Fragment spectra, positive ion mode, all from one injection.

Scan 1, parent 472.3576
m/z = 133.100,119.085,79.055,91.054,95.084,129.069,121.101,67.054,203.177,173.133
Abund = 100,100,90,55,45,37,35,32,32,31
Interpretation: Ion C33H46NO+, likely [M+H]+ of C33H45NO; structure open. This scan alone may not settle the call. (p = 0.75). Retention time: 493 s.
Candidates for C33H45NO [M+H]+, with the chance of each: C=C(C)C1CCC2(C)CC(C34C=C5C=CC(CO)C6CCC7CC(CC3)C(C)(N4)C576)=CC(C)=C2C1: 0.11; other: 0.89
Assigned peaks: 67.054 = C5H7+; 79.055 = C6H7+; 91.054 = C7H7+; 119.085 = C9H11+; 121.101 = C9H13+; 129.069 = C10H9+; 133.100 = C10H13+; 173.133 = C13H17+

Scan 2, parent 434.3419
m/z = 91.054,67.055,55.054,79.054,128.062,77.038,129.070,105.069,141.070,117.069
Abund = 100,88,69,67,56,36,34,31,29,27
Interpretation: Candidate ion formulas, none certain: C30H44NO+, score 0.79. Top candidate: [M+H]+ of C30H43NO. Under C30H44NO+: main product ions: 141.070 C11H9+, 129.070 C10H9+, 117.069 C9H9+, 105.069 C8H9+, 91.054 C7H7+, 79.054 C6H7+, 77.038 C6H5+, 67.055 C5H7+, 55.054 C4H7+. Retention time: 497 s.

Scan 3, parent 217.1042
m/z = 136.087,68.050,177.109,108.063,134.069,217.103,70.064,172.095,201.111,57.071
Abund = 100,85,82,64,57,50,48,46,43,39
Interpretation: Not annotated. Retention time: 489 s.

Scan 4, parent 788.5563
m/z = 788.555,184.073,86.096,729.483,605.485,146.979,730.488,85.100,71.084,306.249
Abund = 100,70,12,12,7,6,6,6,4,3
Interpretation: Best ion formula, uncertain: C44H80NNaO7P+. Likely class: Glycerophospholipids. (p = 0.58). Retention time: 490 s.
Assigned peaks: 85.100 = C6H13+; 86.096 = C5H12N+; 729.483 = C41H71NaO7P+ (C3H9N lost); 788.555 = precursor

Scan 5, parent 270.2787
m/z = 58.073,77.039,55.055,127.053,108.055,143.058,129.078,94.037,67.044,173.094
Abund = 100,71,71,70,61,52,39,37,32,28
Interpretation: Best ion formula, uncertain: C17H36NO+. This scan alone may not settle the call. Much of the strong signal is not assigned to this ion. Retention time: 495 s.

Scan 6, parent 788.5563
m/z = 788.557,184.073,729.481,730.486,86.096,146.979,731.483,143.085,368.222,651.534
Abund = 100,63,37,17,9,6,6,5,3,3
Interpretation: Best ion formula, uncertain: C44H80NNaO7P+. Likely class: Glycerophospholipids. (p = 0.58). Retention time: 488 s.
Assigned peaks: 86.096 = C5H12N+; 143.085 = C11H11+; 368.222 = C23H30NO3+; 729.481 = C41H71NaO7P+ (C3H9N lost); 788.557 = precursor

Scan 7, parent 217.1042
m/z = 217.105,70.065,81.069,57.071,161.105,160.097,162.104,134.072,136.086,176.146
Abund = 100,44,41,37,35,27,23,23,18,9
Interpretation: Fragments with one fitting formula: 160.097 C7H14NO3+, 136.086 C7H10N3+, 70.065 C4H8N+. Retention time: 494 s.

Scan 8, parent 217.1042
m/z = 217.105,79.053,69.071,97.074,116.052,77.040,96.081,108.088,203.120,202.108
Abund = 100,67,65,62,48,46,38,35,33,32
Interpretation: Fragments with one fitting formula: 96.081 C6H10N+, 79.053 C6H7+. Retention time: 492 s.

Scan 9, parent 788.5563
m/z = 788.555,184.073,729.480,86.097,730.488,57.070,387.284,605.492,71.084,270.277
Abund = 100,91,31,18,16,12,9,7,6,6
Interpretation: Best ion formula, uncertain: C44H80NNaO7P+. Likely class: Glycerophospholipids. (p = 0.58). Retention time: 494 s.
Assigned peaks: 57.070 = C4H9+; 86.097 = C5H12N+; 729.480 = C41H71NaO7P+ (C3H9N lost); 730.488 = C41H72NaO7P+•; 788.555 = precursor

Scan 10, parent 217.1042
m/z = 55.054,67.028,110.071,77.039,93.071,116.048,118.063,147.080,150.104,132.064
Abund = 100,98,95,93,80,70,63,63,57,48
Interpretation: Fragments with one fitting formula: 93.071 C7H9+, 55.054 C4H7+. Retention time: 491 s.

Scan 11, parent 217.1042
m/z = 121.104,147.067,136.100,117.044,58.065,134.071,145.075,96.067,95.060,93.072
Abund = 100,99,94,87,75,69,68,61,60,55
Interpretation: Fragments with one fitting formula: 95.060 C5H7N2+, 58.065 C3H8N+. Retention time: 489 s.

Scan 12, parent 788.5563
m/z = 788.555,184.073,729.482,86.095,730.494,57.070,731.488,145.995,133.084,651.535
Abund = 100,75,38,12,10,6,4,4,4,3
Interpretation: Best ion formula, uncertain: C44H80NNaO7P+. Likely class: Glycerophospholipids. (p = 0.58). Retention time: 493 s.
Assigned peaks: 57.070 = C4H9+; 729.482 = C41H71NaO7P+ (C3H9N lost); 730.494 = C41H72NaO7P+•; 788.555 = precursor

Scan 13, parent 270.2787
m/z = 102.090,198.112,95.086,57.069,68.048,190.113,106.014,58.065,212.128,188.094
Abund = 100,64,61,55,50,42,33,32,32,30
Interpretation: Best ion formula, uncertain: C17H36NO+. This scan alone may not settle the call. Much of the strong signal is not assigned to this ion. Retention time: 495 s.

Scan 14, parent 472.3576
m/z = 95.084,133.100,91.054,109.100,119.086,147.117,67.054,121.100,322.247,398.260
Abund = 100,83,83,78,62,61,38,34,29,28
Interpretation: Best ion formula, uncertain: C33H46NO+. This scan alone may not settle the call. Retention time: 492 s.

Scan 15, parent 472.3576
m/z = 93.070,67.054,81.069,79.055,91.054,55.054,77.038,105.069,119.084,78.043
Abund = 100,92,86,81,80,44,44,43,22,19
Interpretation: Best ion formula, uncertain: C33H46NO+. (p = 0.57). Retention time: 492 s.
Assigned peaks: 55.054 = C4H7+; 67.054 = C5H7+; 77.038 = C6H5+; 79.055 = C6H7+; 81.069 = C6H9+; 91.054 = C7H7+; 93.070 = C7H9+; 105.069 = C8H9+

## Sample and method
Source: Tunicata
MS platform: 6545 Q-TOF LC/MS
Preparation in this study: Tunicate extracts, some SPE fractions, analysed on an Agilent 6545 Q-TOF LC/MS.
Method: Agilent 6545 Q-TOF LC/MS
Material: tunicate
Title: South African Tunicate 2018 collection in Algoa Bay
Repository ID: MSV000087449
